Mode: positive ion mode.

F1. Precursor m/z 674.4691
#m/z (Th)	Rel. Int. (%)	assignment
89.0594	5	C4H9O2+ (*CCOCCO)
133.0853	6	C6H13O3+ (*CCOCCOCCO)
199.1690	100	C12H23O2+ (*CCOC(=O)CCCCCCCCC)
200.1725	14
657.4426	14	C32H65O13+
658.4490	5
674.4686	85	C32H68NO13+ precursor
Which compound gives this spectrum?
[M+NH4]+ of C32H64O13, probably CCCCCCCCCC(=O)OCCOCCOCCOCCOCCOCCOCCOCCOCCOCCOCCO. Class: Fatty Acyls. RT 5.6 min.
Ranked candidates for C32H64O13 [M+NH4]+: CCCCCCCCCC(=O)OCCOCCOCCOCCOCCOCCOCCOCCOCCOCCOCCO, p=0.76; not listed, p=0.24

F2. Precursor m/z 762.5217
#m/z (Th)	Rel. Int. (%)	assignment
89.0587	6	C4H9O2+ (*CCOCCO)
133.0855	7	C6H13O3+ (*CCOCCOCCO)
199.1690	100	C12H23O2+ (*CCOC(=O)CCCCCCCCC)
200.1726	14
745.4957	5	C36H73O15+
762.5226	53	C36H76NO15+ precursor
What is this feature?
[M+NH4]+ of C36H72O15, probably CCCCCCCCCC(=O)OCCOCCOCCOCCOCCOCCOCCOCCOCCOCCOCCOCCOCCO. Class: Fatty Acyls. RT 5.6 min.
Ranked candidates for C36H72O15 [M+NH4]+: CCCCCCCCCC(=O)OCCOCCOCCOCCOCCOCCOCCOCCOCCOCCOCCOCCOCCO, p=0.73; not listed, p=0.27

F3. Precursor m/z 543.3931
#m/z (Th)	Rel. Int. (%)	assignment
133.0857	5
199.1690	100	C12H23O2+
200.1723	12
525.3644	15
526.3676	4
543.3920	7	C36H51N2O2+ precursor
Best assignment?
[2M+H]+ of C18H25NO; a weak lead is 2-Nonylquinolin-4(1h)-One, CCCCCCCCCc1cc(=O)c2ccccc2[nH]1 or something close to it. Another ion of the same compound would help confirm this. RT 5.6 min.

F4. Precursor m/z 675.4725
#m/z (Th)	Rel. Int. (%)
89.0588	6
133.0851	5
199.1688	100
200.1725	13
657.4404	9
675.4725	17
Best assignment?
[M+NH4]+ of C32H64O13, probably CCCCCCCCCC(=O)OCCOCCOCCOCCOCCOCCOCCOCCOCCOCCOCCO. Class: Fatty Acyls. The selected precursor is its M+1 isotope peak. RT 5.6 min.

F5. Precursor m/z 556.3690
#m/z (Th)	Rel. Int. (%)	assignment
199.1688	100	C12H23O2+ (*CCOC(=O)CCCCCCCCC)
200.1710	17
473.3433	6
539.3382	10	C26H51O11+
556.3672	45	C26H54NO11+ precursor
What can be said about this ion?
[M+NH4]+ of C26H50O11, probably CCCCCCCCCC(=O)OCCOCCOCCOCCOCCOCCOCCOCC(=O)O. Class: Carboxylic acids and derivatives. RT 5.6 min.
Ranked candidates for C26H50O11 [M+NH4]+: CCCCCCCCCC(=O)OCCOCCOCCOCCOCCOCCOCCOCC(=O)O, p=0.75; not listed, p=0.25

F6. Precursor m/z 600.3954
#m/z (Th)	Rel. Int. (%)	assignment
103.0379	7	C4H7O3+
147.0648	5	C6H11O4+
199.1693	100	C12H23O2+
200.1732	13
227.2038	5
583.3711	8
600.3971	49	C28H58NO12+ precursor
Which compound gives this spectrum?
Tentative composition C28H58NO12+. This scan alone may not settle the call. RT 5.6 min.

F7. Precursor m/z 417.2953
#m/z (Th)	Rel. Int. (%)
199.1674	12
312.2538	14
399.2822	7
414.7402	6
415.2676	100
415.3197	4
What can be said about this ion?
Tentative composition C21H41N2O6+. This scan alone may not settle the call. Much of the strong signal is not assigned to this ion. RT 5.6 min.

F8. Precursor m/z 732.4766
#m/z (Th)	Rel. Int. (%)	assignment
87.0406	12
89.0605	10
103.0416	6
117.0852	6
133.0877	19
177.1135	22	C11H15NO+•
199.1678	100	C12H23O2+
200.1700	19
227.2040	6
267.0788	6	C20H11O+
297.1852	9	C20H25O2+
326.2785	11
345.1991	7
393.2451	6	C19H37O8+
419.1764	7	C15H31O13+
421.1860	6
461.2880	6
669.3605	10
669.9103	6
716.4500	8
729.3043	6
732.4719	84	C34H70NO15+ precursor
Which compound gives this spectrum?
Ion formula C34H70NO15+; adduct and structure open. Class: Carboxylic acids and derivatives. This scan alone may not settle the call. RT 5.7 min.

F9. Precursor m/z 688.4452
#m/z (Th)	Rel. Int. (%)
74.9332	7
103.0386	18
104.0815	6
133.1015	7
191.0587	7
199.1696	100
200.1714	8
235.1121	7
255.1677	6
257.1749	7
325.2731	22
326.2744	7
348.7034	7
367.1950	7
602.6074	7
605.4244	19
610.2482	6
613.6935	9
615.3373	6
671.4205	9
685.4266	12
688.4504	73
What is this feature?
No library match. Formula: undetermined. Small ions: 133.1015 C10H13+, 104.0815 C3H10N3O+, 103.0386 C4H7O3+. RT 5.7 min.

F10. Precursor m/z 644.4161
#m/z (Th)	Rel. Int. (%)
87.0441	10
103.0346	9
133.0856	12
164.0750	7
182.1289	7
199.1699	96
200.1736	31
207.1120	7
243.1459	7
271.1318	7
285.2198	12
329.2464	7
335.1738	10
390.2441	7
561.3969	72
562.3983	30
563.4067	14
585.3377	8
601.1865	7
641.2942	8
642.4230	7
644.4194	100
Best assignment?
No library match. Formula: undetermined. Small ions: 133.0856 C6H13O3+, 87.0441 C4H7O2+. RT 5.7 min.

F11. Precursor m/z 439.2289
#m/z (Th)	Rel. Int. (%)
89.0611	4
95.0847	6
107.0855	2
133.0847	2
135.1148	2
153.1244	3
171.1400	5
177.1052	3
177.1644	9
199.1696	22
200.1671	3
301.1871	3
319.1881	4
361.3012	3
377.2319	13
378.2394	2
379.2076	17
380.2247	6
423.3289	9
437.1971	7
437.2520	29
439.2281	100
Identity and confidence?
Tentative composition C21H36NaO8+. This scan alone may not settle the call. RT 5.7 min.

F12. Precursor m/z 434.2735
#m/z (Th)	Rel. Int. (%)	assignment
81.0663	9
83.0840	22
85.0630	11
95.0863	14
109.0995	8
121.1000	17	C9H13+
133.0977	14
149.1310	8	C11H17+
161.1343	10
177.1625	100	C13H21+
195.1759	13
199.1684	39	C12H23O2+
217.1978	9
235.2095	12
237.1824	11
255.1985	8
257.1892	8	C18H25O+
295.2206	13
297.2062	68	C17H29O4+
298.2115	14
357.2266	48	C19H33O6+
358.2311	11
Annotation?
Ion formula C21H40NO8+; adduct and structure open. This scan alone may not settle the call. RT 5.7 min.

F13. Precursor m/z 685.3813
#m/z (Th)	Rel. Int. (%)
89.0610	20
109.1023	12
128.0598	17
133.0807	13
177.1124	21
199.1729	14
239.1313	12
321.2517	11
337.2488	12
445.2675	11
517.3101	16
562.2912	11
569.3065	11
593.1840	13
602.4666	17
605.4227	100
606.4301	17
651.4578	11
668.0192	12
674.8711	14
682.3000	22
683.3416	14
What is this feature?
Tentative composition C30H62NaO13S+. RT 5.7 min.

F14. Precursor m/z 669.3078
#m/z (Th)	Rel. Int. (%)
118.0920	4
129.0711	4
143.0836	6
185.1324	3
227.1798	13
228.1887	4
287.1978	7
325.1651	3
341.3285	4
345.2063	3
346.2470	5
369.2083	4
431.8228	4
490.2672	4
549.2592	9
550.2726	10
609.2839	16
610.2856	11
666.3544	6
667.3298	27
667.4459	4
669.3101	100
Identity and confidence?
Tentative composition C31H50NaO14+. This scan alone may not settle the call. RT 5.7 min.

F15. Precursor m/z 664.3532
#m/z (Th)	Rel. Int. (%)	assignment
89.0563	12
121.1009	8	C9H13+
129.0731	9
145.0989	7
159.1150	6
171.1158	12	C13H15+
177.1136	8
227.1790	100	C17H23+
228.1812	20
287.1996	27	C19H27O2+
347.2179	15
405.2627	10	C24H37O5+
527.2802	11	C27H43O10+
528.2875	7
549.2697	9	C29H41O10+
583.4431	15
585.3304	7
587.3068	57	C29H47O12+
588.3105	28
609.2857	8
661.4119	9
664.3510	27	C31H54NO14+ precursor
What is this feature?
Tentative composition C31H54NO14+. Another ion of the same compound would help confirm this. RT 5.8 min.

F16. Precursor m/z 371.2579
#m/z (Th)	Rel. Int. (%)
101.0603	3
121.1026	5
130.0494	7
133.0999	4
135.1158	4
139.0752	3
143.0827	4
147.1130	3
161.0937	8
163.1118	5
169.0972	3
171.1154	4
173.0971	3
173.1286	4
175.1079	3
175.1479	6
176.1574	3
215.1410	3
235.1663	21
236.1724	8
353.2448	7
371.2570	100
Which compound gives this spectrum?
Ion formula C24H35O3+; adduct and structure open. RT 5.8 min.

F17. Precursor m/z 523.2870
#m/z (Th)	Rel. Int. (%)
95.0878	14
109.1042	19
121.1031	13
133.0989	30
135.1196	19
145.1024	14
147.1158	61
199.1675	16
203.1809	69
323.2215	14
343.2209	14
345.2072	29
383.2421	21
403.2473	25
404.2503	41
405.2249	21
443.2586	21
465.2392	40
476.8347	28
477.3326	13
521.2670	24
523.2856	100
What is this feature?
Tentative composition C26H44NaO9+. RT 5.8 min.

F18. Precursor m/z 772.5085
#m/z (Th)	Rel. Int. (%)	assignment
89.0583	15
117.0903	33	C6H13O2+
133.0861	10	C6H13O3+
171.1374	100	C10H19O2+
172.1400	12
175.1313	11	C9H19O3+
215.1274	52	C11H19O4+
233.1727	10	C12H25O4+
291.2208	8
297.2420	22	C18H33O3+
349.2641	9
353.2410	9
689.5317	16
693.4788	20	C36H69O12+
694.4744	10	C35H68NO12+
710.4138	7
726.7802	7
769.3680	15
769.4833	7
770.4203	9
770.4674	9
772.5060	94	C37H74NO15+ precursor
Best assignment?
Tentative composition C37H74NO15+. This scan alone may not settle the call. RT 5.9 min.

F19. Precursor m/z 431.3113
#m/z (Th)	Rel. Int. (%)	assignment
85.1017	17	C6H13+
89.0605	13
106.0485	15	C3H8NO3+
117.0677	10
133.0855	22
135.1154	20	C10H15+
145.0596	65	C5H9N2O3+
149.0938	13
149.1368	15
150.0990	13
161.1335	17
163.0686	17
217.1896	17	C11H25N2O2+
233.1916	16
235.2029	14
295.2236	30
326.2683	100	C19H36NO3+
351.1964	10
355.2472	22	C20H35O5+
413.2965	50
429.2726	10
431.3166	16
Identity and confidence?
Tentative composition C22H43N2O6+. This scan alone may not settle the call. RT 5.9 min.

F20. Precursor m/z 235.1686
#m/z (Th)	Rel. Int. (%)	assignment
123.0459	4
150.0284	2
151.0189	2
175.1446	2
176.1442	2
179.1061	15	C11H15O2+
193.0498	1
235.1686	100	C15H23O2+ precursor
What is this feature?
Likely formula C15H22O2 ([M+H]+, ion C15H23O2+). RT 5.9 min.
Ranked candidates for C15H22O2 [M+H]+: butyl 4-tert-butylbenzoate, CCCCOC(=O)c1ccc(C(C)(C)C)cc1, p=0.13; not listed, p=0.87

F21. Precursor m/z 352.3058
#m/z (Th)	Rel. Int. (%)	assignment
85.0996	16
89.0578	25
133.0855	26
151.0950	7	C6H15O4+
177.1080	6
195.0863	6
195.1213	100	C8H19O5+
196.1287	7
335.2787	66	C18H39O5+
336.2860	21
Annotation?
Tentative composition C18H42NO5+. This scan alone may not settle the call. RT 5.9 min.
Ranked candidates for C18H38O5 [M+NH4]+: 2-[2-[2-(2-decoxyethoxy)ethoxy]ethoxy]ethanol, CCCCCCCCCCOCCOCCOCCOCCO, p=0.39; not listed, p=0.61

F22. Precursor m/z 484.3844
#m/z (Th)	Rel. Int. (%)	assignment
85.1013	9	C6H13+
89.0584	49	C4H9O2+
133.0842	37
141.1618	7
177.1118	22	C8H17O4+
221.1383	8	C10H21O5+
229.2088	7
265.1613	6
274.2457	6
283.1772	5
327.2004	60	C14H31O8+
328.2037	7
435.2944	10
446.2894	5
467.2595	4
467.3011	5
467.3583	100	C24H51O8+
468.3590	31
484.3849	66	C24H54NO8+ precursor
Annotation?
Tentative composition C24H54NO8+. This scan alone may not settle the call. RT 5.9 min.
Ranked candidates for C24H50O8 [M+NH4]+: CCCCCCCCCCOCCOCCOCCOCCOCCOCCOCCO, p=0.27; CCCCCCCCCCC(O)COCCOCCOCCOCCOCCOCCO, p=0.04; not listed, p=0.69

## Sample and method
Species: Homo sapiens
Instrument: maXis impact HD
Method: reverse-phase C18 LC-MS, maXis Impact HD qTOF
Material: stool (fecal swab)
Extract: 90% ethanol-water
Dataset: American Gut Phase 1 - Metabolomics
Repository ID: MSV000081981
